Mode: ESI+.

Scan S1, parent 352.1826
- high: 171.113 [C8H15N2O2+] / 143.118 [C7H15N2O+] / 136.076 [C8H10NO+] / 120.081 [C8H10N+] / 86.097 [C5H12N+] / 84.081 [C5H10N+] / 72.081 [C4H10N+] / 70.065 [C4H8N+]
- mid: 182.081 [C9H12NO3+] / 166.086 [C9H12NO2+] / 165.055 [C9H9O3+] / 161.092 [C6H13N2O3+] / 130.087 [C6H12NO2+] / 129.103 [C6H13N2O+] / 116.071 [C5H10NO2+] / 110.072 [C5H8N3+] / 84.045 [C4H6NO+] / 74.060 [C3H8NO+]
Assignment: Tentatively Ala-Val-Tyr, CC(N)C(=O)NC(C(=O)NC(Cc1ccc(O)cc1)C(=O)O)C(C)C or a related isomer (C17H25N3O5, [M+H]+). Retention 86 s.

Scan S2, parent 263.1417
- high: 120.081 [C8H10N+] / 104.053 [C4H10NS+] / 70.065 [C4H8N+]
- mid: 263.144 [precursor] / 86.097 [C5H12N+] / 84.081 [C5H10N+] / 72.081 [C4H10N+] / 56.050 [C3H6N+]
- low: 247.076 / 219.150 / 215.139 / 202.087 / 150.058 / 132.102 / 129.103 / 116.071 / 74.060 / 61.011
Assignment: C11H23N2O3S+; most likely C11H22N2O3S as [M+H]+. No structure assigned. Class: Carboxylic acids and derivatives. Retention 87 s.
Structure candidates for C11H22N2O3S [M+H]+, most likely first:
  methionylisoleucine, CCC(C)C(NC(=O)C(N)CCSC)C(=O)O: 30%
  none of these: 70%

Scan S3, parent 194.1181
- high: 194.118 [precursor] / 177.055 / 135.044 [C8H7O2+]
- mid: 167.118 / 154.050 / 149.060 [C9H9O2+] / 139.123 / 136.041 / 124.040 [C6H6NO2+] / 107.049 [C7H7O+] / 95.049 [C6H7O+] / 86.097 [C5H12N+] / 84.081 [C5H10N+] / 72.081 [C4H10N+] / 70.065 [C4H8N+] / 58.066 [C3H8N+]
- low: 150.057 / 136.078
Assignment: C11H16NO2+; most likely C11H15NO2 as [M+H]+. No structure assigned. Retention 88 s.

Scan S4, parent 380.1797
- high: 219.149 [C13H19N2O+] / 120.081 [C8H10N+] / 86.097 [C5H12N+] / 72.081 [C4H10N+] / 70.065 [C4H8N+]
- mid: 247.144 [C14H19N2O2+] / 223.156 / 173.131 [C13H17+] / 136.076 [C8H10NO+] / 130.086 [C6H12NO2+] / 129.103 [C6H13N2O+] / 121.084 / 116.071 [C5H10NO2+] / 110.071 [C5H8N3+] / 102.056 [C4H8NO2+] / 84.081 [C5H10N+] / 84.045 [C4H6NO+] / 74.060 [C3H8NO+]
Assignment: Tentatively Val-Phe-Asp, CC(C)C(N)C(=O)NC(Cc1ccccc1)C(=O)NC(CC(=O)O)C(=O)O or a related isomer (C18H25N3O6, [M+H]+). Class: Polypeptides. Retention 89 s.
Structure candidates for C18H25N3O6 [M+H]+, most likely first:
  Val-Phe-Asp, CC(C)C(N)C(=O)NC(Cc1ccccc1)C(=O)NC(CC(=O)O)C(=O)O: 69%
  none of these: 31%

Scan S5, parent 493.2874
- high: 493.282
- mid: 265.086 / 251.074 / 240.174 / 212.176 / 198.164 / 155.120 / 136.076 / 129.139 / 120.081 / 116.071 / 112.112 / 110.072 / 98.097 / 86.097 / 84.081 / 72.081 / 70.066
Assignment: By mass alone: 129.139 C7H17N2+, 120.081 C8H10N+, 116.071 C5H10NO2+, 112.112 C7H14N+, 98.097 C6H12N+, 86.097 C5H12N+, 84.081 C5H10N+, 72.081 C4H10N+, 70.066 C4H8N+. Commonly read as 120.081 (phenylalanine immonium), 86.097 (leucine or isoleucine immonium), 84.081 (lysine or pipecolate immonium), though other structures fit. Tentative formulas, best first: C21H41N4O9+ (82% of fragment height). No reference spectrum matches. Retention 90 s.

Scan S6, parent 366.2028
- high: 136.078 / 120.081 [C8H10N+] / 86.097 [C5H12N+] / 84.081 [C5H10N+] / 72.081 [C4H10N+] / 70.065 [C4H8N+]
- mid: 249.123 [C13H17N2O3+] / 219.149 [C13H19N2O+] / 173.092 [C7H13N2O3+] / 166.086 [C9H12NO2+] / 147.113 [C6H15N2O2+] / 130.087 [C6H12NO2+] / 129.103 [C6H13N2O+] / 116.072 [C5H10NO2+] / 110.071 [C5H8N3+] / 102.055 [C4H8NO2+] / 88.039 [C3H6NO2+] / 84.045 [C4H6NO+]
Assignment: C18H28N3O5+; most likely C18H27N3O5 as [M+H]+. No structure assigned. A better scan would help confirm this. Retention 91 s.

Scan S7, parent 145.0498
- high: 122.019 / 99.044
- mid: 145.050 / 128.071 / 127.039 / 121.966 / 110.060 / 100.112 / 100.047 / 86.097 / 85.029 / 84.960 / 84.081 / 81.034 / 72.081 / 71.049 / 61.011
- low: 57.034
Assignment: Losses from the precursor: H2O to 127.039, CH2O2 to 99.044, CH2O2 + H2O to 81.034, C2H2O3 to 71.049. By mass alone: 85.029 C4H5O2+. No confident formula. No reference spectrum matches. Retention 92 s.

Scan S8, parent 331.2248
- high: 331.223 [precursor] / 130.087 [C6H12NO2+] / 86.097 [C5H12N+] / 84.081 [C5H10N+]
- mid: 291.145 / 268.190 [C15H26NO3+] / 187.144 [C9H19N2O2+] / 159.102 [C8H15O3+] / 136.076 [C8H10NO+] / 131.090 / 129.103 [C6H13N2O+] / 120.081 [C8H10N+] / 116.071 [C5H10NO2+] / 102.055 [C4H8NO2+] / 85.065 [C5H9O+] / 84.045 [C4H6NO+] / 72.081 [C4H10N+] / 70.065 [C4H8N+]
Assignment: Ion formula probably C16H31N2O5+. A better scan would help confirm this. Retention 92 s.

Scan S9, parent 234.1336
- high: 104.071 [C4H10NO2+]
- mid: 234.132 [precursor] / 216.123 [C10H18NO4+] / 202.108 [C9H16NO4+] / 184.098 [C9H14NO3+] / 130.050 [C5H8NO3+] / 124.076 [C7H10NO+] / 120.081 [C8H10N+] / 88.039 [C3H6NO2+] / 86.097 [C5H12N+] / 85.066 [C5H9O+] / 84.081 [C5H10N+] / 74.060 [C3H8NO+] / 72.045 [C3H6NO+] / 70.065 [C4H8N+]
- low: 105.074 / 90.055 [C3H8NO2+] / 72.081 [C4H10N+]
Assignment: [M+H]+ of C10H19NO5; best candidate, uncertain: Methyl pantothenate, COC(=O)CCNC(=O)C(O)C(C)(C)CO. Class: Carboxylic acids and derivatives. Retention 92 s.
Structure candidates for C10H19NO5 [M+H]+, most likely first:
  Methyl pantothenate, COC(=O)CCNC(=O)C(O)C(C)(C)CO: 63%
  CC(CC(=O)O)NC(=O)C(O)C(C)(C)CO: 6%
  none of these: 31%

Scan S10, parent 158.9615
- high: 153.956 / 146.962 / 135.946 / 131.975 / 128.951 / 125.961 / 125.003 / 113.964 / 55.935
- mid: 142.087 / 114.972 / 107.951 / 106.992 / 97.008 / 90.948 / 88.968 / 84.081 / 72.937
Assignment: Likely inorganic or metal-containing ion. Retention 92 s.

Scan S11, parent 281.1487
- high: 281.149 [precursor] / 86.097 [C5H12N+] / 84.081 [C5H10N+]
- mid: 264.170 / 246.080 / 147.092 [C9H11N2+] / 136.076 [C8H10NO+] / 130.087 [C6H12NO2+] / 129.102 [C6H13N2O+] / 120.081 [C8H10N+] / 116.071 [C5H10NO2+] / 110.071 / 84.045 [C4H6NO+] / 72.081 [C4H10N+] / 70.065 [C4H8N+]
- low: 147.115 / 109.076 [C6H9N2+] / 88.040 [C3H6NO2+]
Assignment: C14H21N2O4+; most likely C14H20N2O4 as [M+H]+. No structure assigned. Class: Carboxylic acids and derivatives. Retention 94 s.

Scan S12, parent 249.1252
- high: 233.092 / 86.097 [C5H12N+] / 72.081 [C4H10N+]
- mid: 232.060 / 207.077 / 202.087 / 162.055 / 150.059 [C5H12NO2S+] / 129.102 [C6H13N2O+] / 121.076 [C7H9N2+] / 120.081 [C8H10N+] / 110.072 / 104.053 [C4H10NS+] / 84.081 [C5H10N+] / 73.085 / 70.065 [C4H8N+] / 56.050 [C3H6N+] / 55.055 [C4H7+]
Assignment: C10H21N2O3S+; most likely C10H20N2O3S as [M+H]+. No structure assigned. Class: Carboxylic acids and derivatives. Retention 94 s.
Structure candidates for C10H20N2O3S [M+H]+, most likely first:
  CSCCC(NC(=O)C(N)C(C)C)C(=O)O: 30%
  none of these: 70%

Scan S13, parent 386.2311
- high: 386.229 [precursor] / 110.071 [C5H8N3+] / 86.097 [C5H12N+]
- mid: 341.230 / 340.223 [C17H30N3O4+] / 156.077 [C6H10N3O2+] / 130.087 [C6H12NO2+] / 129.102 [C6H13N2O+] / 120.081 [C8H10N+] / 116.071 [C5H10NO2+] / 95.060 [C5H7N2+] / 84.081 [C5H10N+] / 84.044 [C4H6NO+] / 72.081 [C4H10N+] / 70.065 [C4H8N+]
- low: 136.076 [C8H10NO+] / 112.087 [C5H10N3+] / 74.060 [C3H8NO+]
Assignment: C18H32N3O6+; most likely C18H31N3O6 as [M+H]+. No structure assigned. Retention 95 s.

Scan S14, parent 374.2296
- high: 199.181 [C11H23N2O+] / 86.097 [C5H12N+]
- mid: 261.149 [C16H21O3+] / 227.176 [C12H23N2O2+] / 200.184 / 173.129 [C8H17N2O2+] / 148.061 [C5H10NO4+] / 130.086 [C6H12NO2+] / 129.102 [C6H13N2O+] / 116.072 [C5H10NO2+] / 87.101 / 84.081 [C5H10N+] / 84.045 [C4H6NO+] / 72.081 [C4H10N+] / 70.065 [C4H8N+]
- low: 130.050 [C5H8NO3+] / 120.081 [C8H10N+] / 102.055 [C4H8NO2+]
Assignment: Tentatively Ile-Ile-Glu, CCC(C)C(N)C(=O)NC(C(=O)NC(CCC(=O)O)C(=O)O)C(C)CC or a related isomer (C17H31N3O6, [M+H]+). Retention 95 s.
Structure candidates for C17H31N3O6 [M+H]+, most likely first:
  Ile-Ile-Glu, CCC(C)C(N)C(=O)NC(C(=O)NC(CCC(=O)O)C(=O)O)C(C)CC: 16%
  Leu-Leu-Glu, CC(C)CC(N)C(=O)NC(CC(C)C)C(=O)NC(CCC(=O)O)C(=O)O: 10%
  Ile-Leu-Glu, CCC(C)C(N)C(=O)NC(CC(C)C)C(=O)NC(CCC(=O)O)C(=O)O: 7%
  Leu-Ile-Glu, CCC(C)C(NC(=O)C(N)CC(C)C)C(=O)NC(CCC(=O)O)C(=O)O: 5%
  none of these: 62%

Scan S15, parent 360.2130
- high: 86.097 [C5H12N+]
- mid: 325.176 [C16H25N2O5+] / 307.165 [C16H23N2O4+] / 227.175 [C12H23N2O2+] / 200.131 / 199.181 [C11H23N2O+] / 171.094 / 136.076 [C8H10NO+] / 132.102 [C6H14NO2+] / 130.087 [C6H12NO2+] / 129.102 [C6H13N2O+] / 118.086 [C5H12NO2+] / 116.071 [C5H10NO2+] / 84.081 [C5H10N+] / 84.045 [C4H6NO+] / 74.060 [C3H8NO+] / 72.081 [C4H10N+] / 70.065 [C4H8N+]
Assignment: Tentatively Leu-Leu-Asp, CC(C)CC(N)C(=O)NC(CC(C)C)C(=O)NC(CC(=O)O)C(=O)O or a related isomer (C16H29N3O6, [M+H]+). Retention 95 s.
Structure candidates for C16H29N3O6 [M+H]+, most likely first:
  Leu-Leu-Asp, CC(C)CC(N)C(=O)NC(CC(C)C)C(=O)NC(CC(=O)O)C(=O)O: 30%
  Leu-Ile-Asp, CCC(C)C(NC(=O)C(N)CC(C)C)C(=O)NC(CC(=O)O)C(=O)O: 7%
  Ile-Leu-Asp, CCC(C)C(N)C(=O)NC(CC(C)C)C(=O)NC(CC(=O)O)C(=O)O: 5%
  Ile-Ile-Asp, CCC(C)C(N)C(=O)NC(C(=O)NC(CC(=O)O)C(=O)O)C(C)CC: 5%
  none of these: 53%

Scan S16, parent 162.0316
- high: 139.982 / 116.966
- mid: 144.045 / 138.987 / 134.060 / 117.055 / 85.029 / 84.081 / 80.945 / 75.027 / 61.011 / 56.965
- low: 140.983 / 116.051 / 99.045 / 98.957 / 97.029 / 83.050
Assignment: By mass alone: 85.029 C4H5O2+. No confident formula. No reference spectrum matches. Retention 96 s.

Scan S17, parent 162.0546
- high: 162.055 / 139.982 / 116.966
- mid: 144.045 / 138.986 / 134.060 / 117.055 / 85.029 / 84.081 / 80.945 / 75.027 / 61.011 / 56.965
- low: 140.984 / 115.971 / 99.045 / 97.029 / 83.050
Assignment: Ion formula probably C9H8NO2+. A better scan would help confirm this. Some main peaks are unassigned, so the spectrum may be mixed. Retention 96 s.

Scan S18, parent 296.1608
- high: 191.118 [C11H15N2O+]
- mid: 296.160 [precursor] / 254.150 [C12H20N3O3+] / 192.122 / 149.107 [C9H13N2+] / 136.076 [C8H10NO+] / 120.081 [C8H10N+] / 86.097 [C5H12N+] / 84.081 [C5H10N+] / 70.065 [C4H8N+]
- low: 255.153 / 236.140 [C12H18N3O2+] / 212.140 / 166.086 / 132.081 / 130.087 / 84.045 / 72.081
Assignment: Ion formula probably C14H22N3O4+. Retention 97 s.
Structure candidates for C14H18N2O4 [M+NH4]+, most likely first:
  2-(2-acetamidopropanoylamino)-3-phenylpropanoic acid, CC(=O)NC(C)C(=O)NC(Cc1ccccc1)C(=O)O: 15%
  none of these: 85%

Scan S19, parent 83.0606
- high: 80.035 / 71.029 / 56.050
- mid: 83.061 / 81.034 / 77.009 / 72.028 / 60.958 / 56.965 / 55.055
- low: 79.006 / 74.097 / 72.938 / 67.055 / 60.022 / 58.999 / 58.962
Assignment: Losses from the precursor: HCN to 56.050. By mass alone: 56.050 C3H6N+, 55.055 C4H7+. No confident formula. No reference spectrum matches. Retention 98 s.

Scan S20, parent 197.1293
- high: 197.132 / 134.097 [C9H12N+] / 84.081 [C5H10N+]
- mid: 180.068 / 152.070 [C8H10NO2+] / 151.077 / 140.071 [C7H10NO2+] / 137.060 [C8H9O2+] / 135.100 / 135.081 [C9H11O+] / 130.087 [C6H12NO2+] / 120.082 / 109.065 [C7H9O+] / 94.065 [C6H8N+] / 86.097 [C5H12N+] / 74.097 [C4H12N+] / 72.081 [C4H10N+] / 70.066 [C4H8N+]
Assignment: Ion formula probably C10H17N2O2+. Retention 98 s.
Structure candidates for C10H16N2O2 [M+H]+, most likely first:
  Amyclenomycin, NC1C=CC(CCC(N)C(=O)O)C=C1: 7%
  alpha-Amino-1H-pyrrole-1-hexanoic acid, NC(CCCCn1cccc1)C(=O)O: 4%
  none of these: 89%

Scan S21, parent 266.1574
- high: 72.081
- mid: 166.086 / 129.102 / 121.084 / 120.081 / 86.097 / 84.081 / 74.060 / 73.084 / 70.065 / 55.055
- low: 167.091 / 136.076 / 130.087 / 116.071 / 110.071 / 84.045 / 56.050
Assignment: Tentatively Valylphenylalanine, CC(C)C(N)C(=O)NC(Cc1ccccc1)C(=O)O or a related isomer (C14H20N2O3, [M+H]+). Class: Carboxylic acids and derivatives. What was isolated is the M+1 isotope of that ion. Retention 101 s.

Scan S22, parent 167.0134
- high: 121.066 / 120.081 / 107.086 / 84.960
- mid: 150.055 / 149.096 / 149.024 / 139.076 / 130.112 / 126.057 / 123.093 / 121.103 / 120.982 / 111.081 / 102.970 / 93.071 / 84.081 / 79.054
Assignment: Likely calcium adduct ion: CaC5H7N2O2+. A better scan would help confirm this. Retention 102 s.

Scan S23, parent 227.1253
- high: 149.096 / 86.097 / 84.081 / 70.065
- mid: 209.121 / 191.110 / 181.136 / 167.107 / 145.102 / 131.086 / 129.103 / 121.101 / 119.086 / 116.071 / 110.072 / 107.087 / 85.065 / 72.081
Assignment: By mass alone: 86.097 C5H12N+, 84.081 C5H10N+, 72.081 C4H10N+, 70.065 C4H8N+. Commonly read as 86.097 (leucine or isoleucine immonium), 84.081 (lysine or pipecolate immonium), 70.065 (proline immonium), though other structures fit. No confident formula. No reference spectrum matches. Retention 102 s.

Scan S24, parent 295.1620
- high: 136.076 [C8H10NO+] / 86.096 [C5H12N+]
- mid: 295.165 [precursor] / 137.080 / 130.087 [C6H12NO2+] / 129.102 [C6H13N2O+] / 120.081 [C8H10N+] / 119.049 [C8H7O+] / 84.081 [C5H10N+] / 72.081 [C4H10N+] / 70.065 [C4H8N+]
- low: 191.118 [C11H15N2O+] / 182.012 / 166.086 [C9H12NO2+] / 147.113 / 121.065 / 91.054 / 84.044
Assignment: Tentatively H-Tyr-Leu-OH, CC(C)CC(NC(=O)C(N)Cc1ccc(O)cc1)C(=O)O or a related isomer (C15H22N2O4, [M+H]+). Retention 103 s.
Structure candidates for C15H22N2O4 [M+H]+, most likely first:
  H-Tyr-Leu-OH, CC(C)CC(NC(=O)C(N)Cc1ccc(O)cc1)C(=O)O: 8%
  H-Leu-Tyr-OH, CC(C)CC(N)C(=O)NC(Cc1ccc(O)cc1)C(=O)O: 4%
  none of these: 88%

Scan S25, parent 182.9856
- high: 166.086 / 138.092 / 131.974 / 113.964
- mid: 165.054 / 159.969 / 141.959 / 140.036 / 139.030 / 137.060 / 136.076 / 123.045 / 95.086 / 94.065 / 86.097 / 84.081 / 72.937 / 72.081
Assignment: Likely iron adduct ion: FeC5H7N2O2+. A better scan would help confirm this. Retention 103 s.

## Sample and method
Organism: Mus musculus
Instrument: Q-Exactive
Preparation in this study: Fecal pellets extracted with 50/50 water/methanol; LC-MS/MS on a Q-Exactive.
Cage: 6
Latitude and longitude as deposited: 32.84 N, 117.26 W
Time: collection 1
Treatment: intermittent hypoxia (IHH)
Medium: high-fat diet
Setting: In chamber
Extract: 50/50 water/methanol
Material: feces
Dose: 6 weeks
Genotype: LDLR knockout
Data set: Mouse Fecal Metabolites
Accession: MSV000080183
